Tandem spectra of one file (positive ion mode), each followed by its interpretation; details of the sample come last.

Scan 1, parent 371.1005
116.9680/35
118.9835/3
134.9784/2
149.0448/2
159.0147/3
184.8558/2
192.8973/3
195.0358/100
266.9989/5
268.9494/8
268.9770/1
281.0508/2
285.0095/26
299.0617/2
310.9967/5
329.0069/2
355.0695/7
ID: Reads as siloxane background ion. This scan alone may not settle the call. (p = 0.93). RT = 42.9 min

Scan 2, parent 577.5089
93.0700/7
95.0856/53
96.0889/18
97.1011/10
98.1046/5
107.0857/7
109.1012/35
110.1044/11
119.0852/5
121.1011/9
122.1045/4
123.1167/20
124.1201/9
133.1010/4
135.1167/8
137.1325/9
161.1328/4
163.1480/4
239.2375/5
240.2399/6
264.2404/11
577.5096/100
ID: Fragments with one fitting formula: 163.1480 C12H19+, 161.1328 C12H17+, 137.1325 C10H17+, 135.1167 C10H15+, 133.1010 C10H13+, 123.1167 C9H15+, 121.1011 C9H13+, 119.0852 C9H11+, 109.1012 C8H13+, 107.0857 C8H11+, 97.1011 C7H13+, 95.0856 C7H11+, 93.0700 C7H9+. RT = 43.0 min

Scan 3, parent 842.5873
91.0543/6 C7H7+
93.0697/4 C7H9+
95.0854/8 C7H11+
109.1011/9 C8H13+
119.0854/9 C9H11+
121.1012/7 C9H13+
123.1166/5 C9H15+
131.0857/6 C10H11+
133.1007/4 C10H13+
135.1169/4 C10H15+
184.0730/32 C5H15NO4P+
198.9738/96
203.1790/8 C15H23+
216.9843/7
262.2526/45 C18H32N+
265.2525/7 C18H33O+
313.2733/8 C19H37O3+
339.2890/43 C21H39O3+
387.2885/5 C25H39O3+
463.2198/7
586.2510/8
625.5174/100
ID: Tentatively the lipid PC 38:4;O2 (C46H84NO10P, [M+H]+). The call may need more than this one scan. (p = 0.55). RT = 43.2 min

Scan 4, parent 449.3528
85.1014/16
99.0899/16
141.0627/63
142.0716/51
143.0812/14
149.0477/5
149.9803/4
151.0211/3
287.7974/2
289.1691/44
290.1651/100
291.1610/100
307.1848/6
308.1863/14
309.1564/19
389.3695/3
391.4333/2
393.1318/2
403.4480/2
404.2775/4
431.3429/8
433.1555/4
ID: Fragments with one fitting formula: 143.0812 C6H11N2O2+, 85.1014 C6H13+. RT = 44.0 min

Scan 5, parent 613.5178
91.0543/25 C7H7+
93.0700/15 C7H9+
95.0856/40 C7H11+
97.1012/11 C7H13+
105.0699/17 C8H9+
107.0853/9 C8H11+
109.1012/28 C8H13+
117.0696/9 C9H9+
119.0855/30 C9H11+
121.1011/14 C9H13+
123.1166/12 C9H15+
131.0851/11 C10H11+
133.1011/20 C10H13+
147.1167/12 C11H15+
203.1788/18 C15H23+
253.2533/8 C17H33O+
327.2889/100 C20H39O3+
356.0707/14
357.0675/12
358.0678/15
381.3007/9 C23H41O4+
613.5161/24 precursor
ID: Ion formula probably C40H69O4+. RT = 44.2 min

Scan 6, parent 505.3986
155.0877/3
230.1446/4
238.0456/4
277.3069/4
281.1200/10
283.0853/19
300.7970/4
335.2389/5
343.0215/3
347.0349/4
381.0286/4
408.2912/4
417.0433/5
442.4218/3
445.4165/8
446.6812/4
448.3810/5
459.4127/9
460.3432/100 C28H46NO4+ loss of C2H7N
470.2606/5
487.4998/20
497.0340/8
ID: Ion formula probably C30H53N2O4+. (p = 0.54). RT = 44.4 min

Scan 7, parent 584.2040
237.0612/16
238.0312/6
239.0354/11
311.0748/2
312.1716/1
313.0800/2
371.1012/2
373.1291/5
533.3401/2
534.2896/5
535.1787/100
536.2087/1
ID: Candidate ion formulas, none certain: C29H34N3O8S+ 0.09. RT = 44.5 min

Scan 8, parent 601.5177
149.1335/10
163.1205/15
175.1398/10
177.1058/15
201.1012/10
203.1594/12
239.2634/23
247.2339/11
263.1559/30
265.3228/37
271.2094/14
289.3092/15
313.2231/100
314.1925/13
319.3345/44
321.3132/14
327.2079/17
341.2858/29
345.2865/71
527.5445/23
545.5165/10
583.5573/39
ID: Ion formula C39H69O4+; adduct and structure open. This scan alone may not settle the call. RT = 45.0 min

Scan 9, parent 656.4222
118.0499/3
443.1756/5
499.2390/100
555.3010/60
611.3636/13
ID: Mass differences fit C2H7N to 611.3636. Candidate ion formulas, none certain: C31H62NO13+ 0.23. RT = 45.3 min

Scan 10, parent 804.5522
183.9761/100
281.0967/6 C21H13O+
297.0787/2
341.2103/3
355.0356/6
361.4442/2
371.0948/9
418.1049/2
429.0709/7
444.2794/4
445.1663/4
503.1078/11
518.4377/2
519.1932/3
564.4004/2
605.4819/2
619.5699/10
717.5747/3
741.2694/11
744.6107/4
745.5739/3
786.4700/9
ID: Ion formula probably C46H79NO8P+. (p = 0.59). RT = 45.5 min

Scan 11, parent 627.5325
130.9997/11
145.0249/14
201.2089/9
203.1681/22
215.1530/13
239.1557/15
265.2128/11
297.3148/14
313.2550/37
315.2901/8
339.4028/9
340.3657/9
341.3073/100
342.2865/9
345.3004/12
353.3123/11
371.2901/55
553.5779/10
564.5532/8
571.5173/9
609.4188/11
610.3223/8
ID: Ion formula C41H71O4+; adduct and structure open. This scan alone may not settle the call. RT = 45.6 min

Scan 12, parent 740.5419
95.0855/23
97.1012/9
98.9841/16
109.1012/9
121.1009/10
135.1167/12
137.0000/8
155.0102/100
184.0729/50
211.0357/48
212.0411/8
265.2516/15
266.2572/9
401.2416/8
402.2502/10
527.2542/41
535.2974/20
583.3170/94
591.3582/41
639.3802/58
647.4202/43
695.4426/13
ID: Fragments with one fitting formula: 135.1167 C10H15+, 121.1009 C9H13+, 109.1012 C8H13+, 97.1012 C7H13+, 95.0855 C7H11+. RT = 45.9 min

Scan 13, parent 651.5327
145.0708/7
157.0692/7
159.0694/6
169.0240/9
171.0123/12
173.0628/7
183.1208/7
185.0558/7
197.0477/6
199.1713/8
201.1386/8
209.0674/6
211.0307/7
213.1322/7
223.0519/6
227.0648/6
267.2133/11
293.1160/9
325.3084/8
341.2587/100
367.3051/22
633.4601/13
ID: Ion formula C43H71O4+; adduct and structure open. This scan alone may not settle the call. Much of the strong signal is not assigned to this ion. RT = 46.0 min

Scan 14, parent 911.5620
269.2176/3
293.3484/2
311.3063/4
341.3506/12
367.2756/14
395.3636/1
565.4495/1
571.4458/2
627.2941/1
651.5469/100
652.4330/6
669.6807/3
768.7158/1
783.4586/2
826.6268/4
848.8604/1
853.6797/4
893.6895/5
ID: C49H84O13P+; most likely C49H83O13P as [M+H]+. No structure assigned. Class: Glycerophospholipids. This scan alone may not settle the call. (p = 0.87). RT = 46.2 min

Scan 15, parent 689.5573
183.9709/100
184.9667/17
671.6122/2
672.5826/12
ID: Reads as inorganic or metal-containing ion. (p = 0.65). RT = 46.2 min

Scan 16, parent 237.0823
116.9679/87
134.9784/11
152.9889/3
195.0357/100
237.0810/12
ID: Likely calcium adduct ion: CaC8H21O3S+. (p = 0.93). RT = 46.3 min

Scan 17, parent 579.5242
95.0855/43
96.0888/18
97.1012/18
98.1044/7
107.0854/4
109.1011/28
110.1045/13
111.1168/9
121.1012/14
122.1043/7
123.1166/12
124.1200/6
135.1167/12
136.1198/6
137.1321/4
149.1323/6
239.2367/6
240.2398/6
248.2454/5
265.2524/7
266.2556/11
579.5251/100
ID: Fragments with one fitting formula: 149.1323 C11H17+, 137.1321 C10H17+, 135.1167 C10H15+, 123.1166 C9H15+, 121.1012 C9H13+, 111.1168 C8H15+, 109.1011 C8H13+, 107.0854 C8H11+, 97.1012 C7H13+, 95.0855 C7H11+. RT = 46.9 min

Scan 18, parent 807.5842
183.9745/83
185.0517/13
185.9947/11 C6H5NO4P+
230.9628/10
341.3591/4
482.4206/3
577.5194/17
578.6576/7 C40H84N+
591.5865/16
609.5303/41 C33H74N2O5P+ loss of C9H10O5
623.5065/100
624.5006/4
654.5061/4
667.5338/20
696.5759/4 C41H78NO7+ loss of CH6NO3P
707.5546/10 C41H75N2O7+ loss of CH9O3P
710.5286/4
727.6415/6
745.5779/10
763.5590/6 C40H80N2O9P+ loss of C2H4O
789.7603/5
790.5829/31
ID: Ion formula probably C42H84N2O10P+. This scan alone may not settle the call. (p = 0.78). RT = 46.9 min

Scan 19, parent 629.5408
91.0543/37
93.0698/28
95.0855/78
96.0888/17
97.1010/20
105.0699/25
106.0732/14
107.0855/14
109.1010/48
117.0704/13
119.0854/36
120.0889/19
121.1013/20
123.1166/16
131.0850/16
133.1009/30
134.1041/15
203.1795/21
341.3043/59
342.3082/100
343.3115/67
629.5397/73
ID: Fragments with one fitting formula: 133.1009 C10H13+, 131.0850 C10H11+, 123.1166 C9H15+, 121.1013 C9H13+, 119.0854 C9H11+, 117.0704 C9H9+, 109.1010 C8H13+, 107.0855 C8H11+, 105.0699 C8H9+, 97.1010 C7H13+, 95.0855 C7H11+, 93.0698 C7H9+, 91.0543 C7H7+. RT = 47.0 min

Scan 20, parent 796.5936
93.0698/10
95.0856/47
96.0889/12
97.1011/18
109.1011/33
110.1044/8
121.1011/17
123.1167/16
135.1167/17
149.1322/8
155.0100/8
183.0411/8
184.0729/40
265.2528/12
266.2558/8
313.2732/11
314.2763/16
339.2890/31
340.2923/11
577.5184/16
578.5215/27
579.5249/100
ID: Fragments with one fitting formula: 149.1322 C11H17+, 135.1167 C10H15+, 123.1167 C9H15+, 121.1011 C9H13+, 109.1011 C8H13+, 97.1011 C7H13+, 95.0856 C7H11+, 93.0698 C7H9+. RT = 47.1 min

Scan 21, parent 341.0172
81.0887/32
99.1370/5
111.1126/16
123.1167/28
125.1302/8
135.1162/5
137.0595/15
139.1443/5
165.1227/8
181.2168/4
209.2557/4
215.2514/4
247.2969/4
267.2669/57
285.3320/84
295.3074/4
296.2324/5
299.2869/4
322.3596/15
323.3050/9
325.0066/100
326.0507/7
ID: Fragments with one fitting formula: 135.1162 C10H15+, 123.1167 C9H15+. RT = 47.3 min

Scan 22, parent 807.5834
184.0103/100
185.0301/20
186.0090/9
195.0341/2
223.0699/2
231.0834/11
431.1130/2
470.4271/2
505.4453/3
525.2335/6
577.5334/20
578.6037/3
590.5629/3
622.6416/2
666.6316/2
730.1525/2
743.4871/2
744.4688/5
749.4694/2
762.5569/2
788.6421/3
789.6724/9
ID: Ion formula probably C42H84N2O10P+. This scan alone may not settle the call. RT = 47.4 min

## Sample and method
Source: Mus musculus
Instrument: LTQ Orbitrap Velos Pro
Preparation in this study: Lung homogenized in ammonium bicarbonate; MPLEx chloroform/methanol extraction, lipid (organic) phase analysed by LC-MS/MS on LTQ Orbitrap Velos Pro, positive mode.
Sample metadata: time: 7 days; method: lipidomics LC-MS/MS positive mode, LTQ Orbitrap Velos Pro; material: lung
Study: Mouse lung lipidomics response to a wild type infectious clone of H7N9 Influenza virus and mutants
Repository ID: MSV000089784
